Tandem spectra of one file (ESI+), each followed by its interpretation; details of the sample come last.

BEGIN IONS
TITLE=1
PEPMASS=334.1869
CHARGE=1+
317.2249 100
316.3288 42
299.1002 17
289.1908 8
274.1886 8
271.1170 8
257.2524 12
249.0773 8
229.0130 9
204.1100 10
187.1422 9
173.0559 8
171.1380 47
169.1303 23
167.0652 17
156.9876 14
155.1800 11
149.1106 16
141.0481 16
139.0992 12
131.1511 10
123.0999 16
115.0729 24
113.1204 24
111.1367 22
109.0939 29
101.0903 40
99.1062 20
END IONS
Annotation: By mass alone: 171.1380 C10H19O2+. No confident formula. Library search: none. tR 0.1 min.

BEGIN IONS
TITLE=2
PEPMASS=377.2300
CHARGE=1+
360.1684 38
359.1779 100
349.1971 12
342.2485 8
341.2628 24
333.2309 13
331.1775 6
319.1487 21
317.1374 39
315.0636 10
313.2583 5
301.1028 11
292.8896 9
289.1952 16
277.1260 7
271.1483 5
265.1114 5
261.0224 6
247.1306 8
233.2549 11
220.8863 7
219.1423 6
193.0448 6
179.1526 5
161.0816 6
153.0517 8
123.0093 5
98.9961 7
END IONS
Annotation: Tentative composition C20H34NaO5+. A better scan would help confirm this. Some main peaks are unassigned, so the spectrum may be mixed. tR 0.2 min.

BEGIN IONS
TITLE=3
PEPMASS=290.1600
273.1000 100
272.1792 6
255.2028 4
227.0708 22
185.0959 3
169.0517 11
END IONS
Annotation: Ion formula C13H24NO6+; adduct and structure open. A better scan would help confirm this. Some main peaks are unassigned, so the spectrum may be mixed. tR 0.2 min.

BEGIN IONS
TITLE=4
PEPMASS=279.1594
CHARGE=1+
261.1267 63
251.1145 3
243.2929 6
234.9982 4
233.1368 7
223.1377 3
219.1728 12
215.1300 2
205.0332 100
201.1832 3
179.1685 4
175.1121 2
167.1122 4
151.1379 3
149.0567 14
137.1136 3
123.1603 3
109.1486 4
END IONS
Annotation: Ion formula C16H23O4+; adduct and structure open. A better scan would help confirm this. Some main peaks are unassigned, so the spectrum may be mixed. tR 0.4 min.

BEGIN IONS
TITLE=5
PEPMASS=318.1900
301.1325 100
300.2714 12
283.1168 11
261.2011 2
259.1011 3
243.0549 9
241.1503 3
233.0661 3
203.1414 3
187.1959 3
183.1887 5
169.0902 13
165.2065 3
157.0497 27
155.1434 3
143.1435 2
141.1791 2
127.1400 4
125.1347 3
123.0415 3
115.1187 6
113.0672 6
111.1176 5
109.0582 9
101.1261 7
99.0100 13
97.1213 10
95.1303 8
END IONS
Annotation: By mass alone: 157.0497 C7H9O4+, 111.1176 C8H15+. No confident formula. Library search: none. tR 0.5 min.

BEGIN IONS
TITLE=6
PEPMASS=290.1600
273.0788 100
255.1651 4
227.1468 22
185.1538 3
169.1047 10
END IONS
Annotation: Ion formula C13H24NO6+; adduct and structure open. A better scan would help confirm this. Some main peaks are unassigned, so the spectrum may be mixed. tR 0.6 min.

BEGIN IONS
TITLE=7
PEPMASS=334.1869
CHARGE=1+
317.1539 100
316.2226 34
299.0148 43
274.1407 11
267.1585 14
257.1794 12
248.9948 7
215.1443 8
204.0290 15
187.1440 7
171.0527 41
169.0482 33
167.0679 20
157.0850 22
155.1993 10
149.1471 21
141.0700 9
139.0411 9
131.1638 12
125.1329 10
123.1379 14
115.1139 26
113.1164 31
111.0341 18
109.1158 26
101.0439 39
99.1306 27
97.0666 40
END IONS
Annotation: By mass alone: 125.1329 C9H17+. No confident formula. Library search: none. tR 0.7 min.

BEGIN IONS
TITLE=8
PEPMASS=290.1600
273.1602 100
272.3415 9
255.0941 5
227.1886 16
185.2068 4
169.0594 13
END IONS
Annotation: Ion formula C13H24NO6+; adduct and structure open. A better scan would help confirm this. Some main peaks are unassigned, so the spectrum may be mixed. tR 1.0 min.

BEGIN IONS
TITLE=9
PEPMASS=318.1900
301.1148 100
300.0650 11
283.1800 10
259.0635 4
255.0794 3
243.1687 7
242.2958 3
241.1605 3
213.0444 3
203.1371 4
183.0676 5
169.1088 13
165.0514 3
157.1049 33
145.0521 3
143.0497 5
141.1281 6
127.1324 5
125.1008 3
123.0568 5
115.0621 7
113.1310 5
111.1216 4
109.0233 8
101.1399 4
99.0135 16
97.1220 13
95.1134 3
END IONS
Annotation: By mass alone: 169.1088 C7H13N4O+, 141.1281 C9H17O+. No confident formula. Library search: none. tR 1.1 min.

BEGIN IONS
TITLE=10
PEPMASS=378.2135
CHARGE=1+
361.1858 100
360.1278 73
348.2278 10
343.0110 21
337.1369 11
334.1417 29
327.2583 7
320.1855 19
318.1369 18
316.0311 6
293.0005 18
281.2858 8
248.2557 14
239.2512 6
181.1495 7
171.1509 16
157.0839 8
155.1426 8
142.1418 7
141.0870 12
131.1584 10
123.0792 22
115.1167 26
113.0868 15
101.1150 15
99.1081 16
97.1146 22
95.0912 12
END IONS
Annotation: Tentative composition C17H32NO8+. A better scan would help confirm this. tR 1.2 min.

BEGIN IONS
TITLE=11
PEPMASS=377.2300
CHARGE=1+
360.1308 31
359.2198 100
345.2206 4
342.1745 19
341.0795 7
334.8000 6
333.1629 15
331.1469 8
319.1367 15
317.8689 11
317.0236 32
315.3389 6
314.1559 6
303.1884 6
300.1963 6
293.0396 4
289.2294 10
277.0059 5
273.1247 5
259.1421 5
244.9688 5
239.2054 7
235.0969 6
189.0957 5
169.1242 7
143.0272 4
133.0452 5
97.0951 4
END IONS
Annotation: Tentative composition C20H34NaO5+. tR 1.2 min.

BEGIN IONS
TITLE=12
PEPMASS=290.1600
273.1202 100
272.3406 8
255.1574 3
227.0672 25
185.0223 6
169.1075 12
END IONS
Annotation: Ion formula C13H24NO6+; adduct and structure open. A better scan would help confirm this. tR 1.4 min.

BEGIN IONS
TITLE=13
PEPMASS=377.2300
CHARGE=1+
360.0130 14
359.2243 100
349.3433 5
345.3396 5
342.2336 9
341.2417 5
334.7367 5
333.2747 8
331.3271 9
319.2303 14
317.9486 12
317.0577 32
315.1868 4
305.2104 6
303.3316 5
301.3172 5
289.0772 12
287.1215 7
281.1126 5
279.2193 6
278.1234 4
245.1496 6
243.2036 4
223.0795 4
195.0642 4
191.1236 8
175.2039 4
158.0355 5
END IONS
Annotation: Tentative composition C20H34NaO5+. tR 1.9 min.

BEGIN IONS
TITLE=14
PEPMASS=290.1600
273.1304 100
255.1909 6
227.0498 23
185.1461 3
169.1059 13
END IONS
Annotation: Tentative composition C13H24NO6+. A better scan would help confirm this. tR 2.0 min.

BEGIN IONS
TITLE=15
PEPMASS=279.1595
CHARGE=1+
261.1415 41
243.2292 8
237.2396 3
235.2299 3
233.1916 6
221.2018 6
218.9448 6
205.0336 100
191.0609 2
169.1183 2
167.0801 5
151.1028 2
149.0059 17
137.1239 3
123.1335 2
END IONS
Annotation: Ion formula C16H23O4+; adduct and structure open. A better scan would help confirm this. Some main peaks are unassigned, so the spectrum may be mixed. tR 2.0 min.

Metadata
MS platform: LTQ Velos ETD
Run type: pooled QC
Method: LC-MS/MS lipidomics, positive mode
Study: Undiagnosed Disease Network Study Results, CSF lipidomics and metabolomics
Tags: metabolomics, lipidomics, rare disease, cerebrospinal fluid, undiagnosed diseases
